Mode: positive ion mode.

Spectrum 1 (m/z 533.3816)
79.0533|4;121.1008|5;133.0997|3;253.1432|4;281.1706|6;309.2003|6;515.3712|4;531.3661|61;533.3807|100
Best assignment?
Ion formula probably C30H54NaO6+. This scan alone may not settle the call. Eluted at 450 s.

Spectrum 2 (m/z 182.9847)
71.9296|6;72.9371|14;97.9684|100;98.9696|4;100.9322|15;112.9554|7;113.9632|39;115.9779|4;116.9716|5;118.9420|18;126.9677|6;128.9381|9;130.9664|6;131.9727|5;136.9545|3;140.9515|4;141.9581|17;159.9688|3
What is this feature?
Likely inorganic or metal-containing ion. Estimated probability 0.80. Eluted at 744 s.

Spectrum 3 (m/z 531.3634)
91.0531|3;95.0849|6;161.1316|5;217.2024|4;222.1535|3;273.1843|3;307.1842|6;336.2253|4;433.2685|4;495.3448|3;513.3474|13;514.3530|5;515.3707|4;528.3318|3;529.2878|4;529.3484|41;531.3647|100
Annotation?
Ion formula probably C30H52NaO6+. Eluted at 409 s.

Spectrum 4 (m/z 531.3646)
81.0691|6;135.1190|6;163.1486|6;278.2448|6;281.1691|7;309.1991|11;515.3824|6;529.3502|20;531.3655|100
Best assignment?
Ion formula probably C30H52NaO6+. This scan alone may not settle the call. Eluted at 461 s.

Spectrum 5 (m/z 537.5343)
281.2943|20 "C18H37N2+";282.2789|100 "C18H36NO+";283.2820|21;299.3047|23 "C18H39N2O+";300.3087|6;537.5375|4 "precursor"
What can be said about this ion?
Tentatively N-[2-(hexadecanoylamino)ethyl]hexadecanamide, CCCCCCCCCCCCCCCC(=O)NCCNC(=O)CCCCCCCCCCCCCCC or a related isomer (C34H68N2O2, [M+H]+). Estimated probability 0.68. Eluted at 678 s.
Chance of each structure for C34H68N2O2 [M+H]+: N-[2-(hexadecanoylamino)ethyl]hexadecanamide, CCCCCCCCCCCCCCCC(=O)NCCNC(=O)CCCCCCCCCCCCCCC, p=0.68; other, p=0.32

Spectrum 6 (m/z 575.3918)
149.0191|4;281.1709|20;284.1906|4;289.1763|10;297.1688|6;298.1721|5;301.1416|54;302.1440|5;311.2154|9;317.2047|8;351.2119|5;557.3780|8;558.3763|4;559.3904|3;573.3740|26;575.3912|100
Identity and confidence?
Mass differences fit H2O to 557.3780. Candidate ion formulas, none certain: C29H55N2O9+ 0.15. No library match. Eluted at 407 s.

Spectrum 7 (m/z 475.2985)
119.0852|6 "C9H11+";131.0850|5 "C10H11+";161.0988|4;163.1496|6;251.0459|100 "C12H12O4P+";252.0474|14;307.1100|75 "C16H20O4P+ (loss of C12H24)";308.1112|20;363.1714|71 "C20H28O4P+ (loss of C8H16)";364.1773|21;413.3364|4;419.2361|4;473.3616|10
What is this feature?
Ion C28H44O4P+, likely [M+H]+ of C28H43O4P; structure open. Class: Organic phosphoric acids and derivatives. Estimated probability 0.89. Eluted at 468 s.
Chance of each structure for C28H43O4P [M+H]+: bis(2,4-ditert-butylphenyl) hydrogen phosphate, CC(C)(C)c1ccc(OP(=O)(O)Oc2ccc(C(C)(C)C)cc2C(C)(C)C)c(C(C)(C)C)c1, p=0.30; bis(2,6-ditert-butylphenyl) hydrogen phosphate, CC(C)(C)c1cccc(C(C)(C)C)c1OP(=O)(O)Oc1c(C(C)(C)C)cccc1C(C)(C)C, p=0.07; CC(C)(C)CC(C)(C)c1ccc(OP(=O)(O)Oc2ccc(C(C)(C)CC(C)(C)C)cc2)cc1, p=0.04; bis(3,5-ditert-butylphenyl) hydrogen phosphate, CC(C)(C)c1cc(OP(=O)(O)Oc2cc(C(C)(C)C)cc(C(C)(C)C)c2)cc(C(C)(C)C)c1, p=0.03; other, p=0.56

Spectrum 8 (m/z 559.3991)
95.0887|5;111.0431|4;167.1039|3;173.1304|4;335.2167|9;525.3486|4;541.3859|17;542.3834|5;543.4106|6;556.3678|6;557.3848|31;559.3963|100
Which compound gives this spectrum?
Ion formula probably C34H55O6+. Eluted at 449 s.

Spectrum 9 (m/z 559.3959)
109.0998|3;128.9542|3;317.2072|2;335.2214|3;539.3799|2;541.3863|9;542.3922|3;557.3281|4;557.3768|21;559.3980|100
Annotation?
Ion formula probably C32H56NaO6+. Eluted at 441 s.

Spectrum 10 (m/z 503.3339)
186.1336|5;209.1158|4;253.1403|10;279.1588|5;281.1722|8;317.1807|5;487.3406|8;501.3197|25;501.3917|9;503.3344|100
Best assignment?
Ion formula probably C28H48NaO6+. This scan alone may not settle the call. Eluted at 425 s.

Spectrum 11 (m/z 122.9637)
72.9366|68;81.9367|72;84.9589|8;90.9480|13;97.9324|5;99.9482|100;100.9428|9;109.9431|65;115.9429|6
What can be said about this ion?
Likely inorganic or metal-containing ion. Estimated probability 0.80. Eluted at 743 s.

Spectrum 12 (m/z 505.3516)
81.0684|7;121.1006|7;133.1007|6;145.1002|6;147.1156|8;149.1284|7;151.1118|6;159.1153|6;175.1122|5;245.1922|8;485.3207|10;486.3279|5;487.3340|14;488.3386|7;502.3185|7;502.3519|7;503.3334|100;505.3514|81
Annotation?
Ion formula probably C30H49O6+. Eluted at 404 s.

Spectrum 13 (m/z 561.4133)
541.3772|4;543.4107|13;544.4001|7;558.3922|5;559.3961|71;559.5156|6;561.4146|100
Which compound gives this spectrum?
Ion formula probably C34H57O6+. Eluted at 459 s.

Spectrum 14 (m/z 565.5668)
184.8866|2;281.2946|20 "C18H37N2+";282.2794|100 "C18H36NO+";283.2824|22;284.2832|2;299.3045|25 "C18H39N2O+";300.3105|5;309.3253|16 "C20H41N2+";310.3102|98 "C20H40NO+";311.3141|22;312.3118|2;327.3366|19 "C20H43N2O+";328.3391|6;565.5645|8 "precursor"
What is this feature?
[M+H]+ of C36H72N2O2; probably N-[2-(hexadecanoylamino)ethyl]octadecanamide, CCCCCCCCCCCCCCCCCC(=O)NCCNC(=O)CCCCCCCCCCCCCCC or a near isomer. Estimated probability 0.73. Eluted at 570 s.
Chance of each structure for C36H72N2O2 [M+H]+: N-[2-(hexadecanoylamino)ethyl]octadecanamide, CCCCCCCCCCCCCCCCCC(=O)NCCNC(=O)CCCCCCCCCCCCCCC, p=0.73; other, p=0.27

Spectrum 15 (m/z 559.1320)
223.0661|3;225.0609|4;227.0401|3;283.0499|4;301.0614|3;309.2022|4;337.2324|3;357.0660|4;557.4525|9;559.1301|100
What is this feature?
Likely siloxane background ion. This scan alone may not settle the call. Estimated probability 0.93. Eluted at 496 s.

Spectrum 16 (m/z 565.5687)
142.9368|3;184.8895|8;281.2976|12;282.2796|100 "C18H36NO+";283.2831|29;284.2914|4;284.8156|7;299.3046|24 "C18H39N2O+";300.3114|7;309.3272|25;310.3106|95 "C20H40NO+";311.3119|26;312.3274|3;327.3383|16;328.3409|9;346.7909|6;565.5679|11 "precursor"
Annotation?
Ion formula probably C36H73N2O2+. This spectrum alone may not be enough to confirm it. Estimated probability 0.62. Eluted at 565 s.
Chance of each structure for C36H72N2O2 [M+H]+: N-[2-(hexadecanoylamino)ethyl]octadecanamide, CCCCCCCCCCCCCCCCCC(=O)NCCNC(=O)CCCCCCCCCCCCCCC, p=0.08; CCCCCCCCCCCCCCCC(=O)NCCN(CC)C(=O)CCCCCCCCCCCCCCC (in silico), p=0.04; other, p=0.88

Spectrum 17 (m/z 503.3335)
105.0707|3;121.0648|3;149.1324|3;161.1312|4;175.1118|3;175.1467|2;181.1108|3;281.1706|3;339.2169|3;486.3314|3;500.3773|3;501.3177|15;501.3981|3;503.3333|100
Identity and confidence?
Ion formula probably C28H48NaO6+. Eluted at 424 s.

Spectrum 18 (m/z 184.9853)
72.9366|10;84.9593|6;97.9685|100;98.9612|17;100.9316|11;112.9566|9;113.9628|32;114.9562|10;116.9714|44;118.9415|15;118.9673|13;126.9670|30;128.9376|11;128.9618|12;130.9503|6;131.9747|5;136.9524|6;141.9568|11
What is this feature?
Likely inorganic or metal-containing ion. Estimated probability 0.80. Eluted at 737 s.

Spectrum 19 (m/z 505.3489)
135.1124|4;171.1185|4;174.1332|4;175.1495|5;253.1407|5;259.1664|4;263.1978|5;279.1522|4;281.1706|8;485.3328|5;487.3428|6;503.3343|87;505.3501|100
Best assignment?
Ion formula probably C28H50NaO6+. Eluted at 427 s.

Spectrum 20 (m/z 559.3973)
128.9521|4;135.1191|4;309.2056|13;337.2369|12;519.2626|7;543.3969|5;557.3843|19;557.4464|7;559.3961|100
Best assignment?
Candidate ion formulas, none certain: C34H55O6+ 0.34. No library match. Eluted at 470 s.

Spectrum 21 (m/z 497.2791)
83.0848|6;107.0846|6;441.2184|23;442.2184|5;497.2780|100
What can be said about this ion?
Ion formula C28H43NaO4P+; adduct and structure open. Another ion of the same compound would help confirm this. Eluted at 470 s.

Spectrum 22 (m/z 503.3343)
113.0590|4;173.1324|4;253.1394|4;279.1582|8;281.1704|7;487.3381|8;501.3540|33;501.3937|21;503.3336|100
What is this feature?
Ion formula probably C28H48NaO6+. This scan alone may not settle the call. Eluted at 433 s.

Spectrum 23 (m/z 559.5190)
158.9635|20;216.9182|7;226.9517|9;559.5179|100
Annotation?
Likely inorganic or metal-containing ion. Estimated probability 0.80. Eluted at 644 s.

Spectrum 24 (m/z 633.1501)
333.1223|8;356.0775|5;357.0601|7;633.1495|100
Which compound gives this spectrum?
Likely siloxane background ion. This scan alone may not settle the call. Estimated probability 0.93. Eluted at 530 s.

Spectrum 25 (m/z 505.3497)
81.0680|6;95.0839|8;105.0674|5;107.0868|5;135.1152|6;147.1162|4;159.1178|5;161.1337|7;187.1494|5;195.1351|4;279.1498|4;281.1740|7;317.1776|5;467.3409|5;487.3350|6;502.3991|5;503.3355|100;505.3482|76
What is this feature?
Ion formula probably C28H50NaO6+. This scan alone may not settle the call. Eluted at 434 s.

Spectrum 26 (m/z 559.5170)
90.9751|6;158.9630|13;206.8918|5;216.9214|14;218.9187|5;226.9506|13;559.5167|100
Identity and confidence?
Likely inorganic or metal-containing ion. Estimated probability 0.80. Eluted at 639 s.

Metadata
Organism or sample type: Homo sapiens
MS platform: maXis
Preparation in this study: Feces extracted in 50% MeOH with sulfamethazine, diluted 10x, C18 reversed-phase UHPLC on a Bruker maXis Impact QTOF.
Extract: 50% methanol
Material: feces
Clinical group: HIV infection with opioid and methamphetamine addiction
Treatment: no buffer
Method: C18 RP-UHPLC, Bruker maXis Impact
Project: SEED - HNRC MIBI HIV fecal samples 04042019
Tags: CMI, SEED, HIV, fecal, Human
Repository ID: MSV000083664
